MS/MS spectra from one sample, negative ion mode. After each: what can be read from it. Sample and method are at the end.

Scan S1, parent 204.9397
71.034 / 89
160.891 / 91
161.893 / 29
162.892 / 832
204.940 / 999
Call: Reads as inorganic or metal-containing ion. A better scan would help confirm this. Estimated probability 0.78. RT = 38.4 min Energy setting: 21.5.

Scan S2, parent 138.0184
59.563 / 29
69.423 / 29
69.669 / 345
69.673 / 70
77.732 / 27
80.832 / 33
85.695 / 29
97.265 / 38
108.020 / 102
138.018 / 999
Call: Reads as inorganic or metal-containing ion. A better scan would help confirm this. Estimated probability 0.78. RT = 38.4 min Energy setting: 21.5.

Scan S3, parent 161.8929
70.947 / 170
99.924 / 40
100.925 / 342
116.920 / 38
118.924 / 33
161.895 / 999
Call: Reads as inorganic or metal-containing ion. Estimated probability 0.65. The spectrum may be mixed. RT = 38.4 min Energy setting: 21.5.

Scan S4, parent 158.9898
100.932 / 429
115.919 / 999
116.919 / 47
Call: Reads as inorganic or metal-containing ion. Estimated probability 0.80. The spectrum may be mixed. RT = 38.4 min Energy setting: 21.5.

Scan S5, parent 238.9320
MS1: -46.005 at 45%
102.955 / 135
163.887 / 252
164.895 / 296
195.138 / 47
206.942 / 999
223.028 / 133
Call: Reads as inorganic or metal-containing ion. Estimated probability 0.80. RT = 38.4 min Energy setting: 21.5.

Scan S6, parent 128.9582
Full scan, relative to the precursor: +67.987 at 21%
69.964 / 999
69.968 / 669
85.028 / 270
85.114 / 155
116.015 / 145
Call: Reads as inorganic or metal-containing ion. A better scan would help confirm this. Estimated probability 0.78. RT = 38.4 min Energy setting: 21.5.

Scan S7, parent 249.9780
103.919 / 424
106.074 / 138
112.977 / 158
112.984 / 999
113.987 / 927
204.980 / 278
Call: Reads as inorganic or metal-containing ion. Estimated probability 0.80. RT = 38.4 min Energy setting: 21.5.

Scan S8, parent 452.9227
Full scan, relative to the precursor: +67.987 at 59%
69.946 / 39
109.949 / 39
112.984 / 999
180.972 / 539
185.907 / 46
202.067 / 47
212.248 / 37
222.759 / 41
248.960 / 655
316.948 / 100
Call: Reads as inorganic or metal-containing ion. Estimated probability 0.80. RT = 38.4 min Energy setting: 21.5.

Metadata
Species: Solanum lycopersicum
MS platform: Thermo Q Exactive Plus Orbitrap
Study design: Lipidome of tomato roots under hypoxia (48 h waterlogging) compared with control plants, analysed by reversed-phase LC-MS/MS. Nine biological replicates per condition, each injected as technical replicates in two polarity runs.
Method: C30 reversed phase, negative mode
Strain: Moneymaker
Treatment: control (no waterlogging)
Extract: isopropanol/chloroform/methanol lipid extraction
Material: roots
Title: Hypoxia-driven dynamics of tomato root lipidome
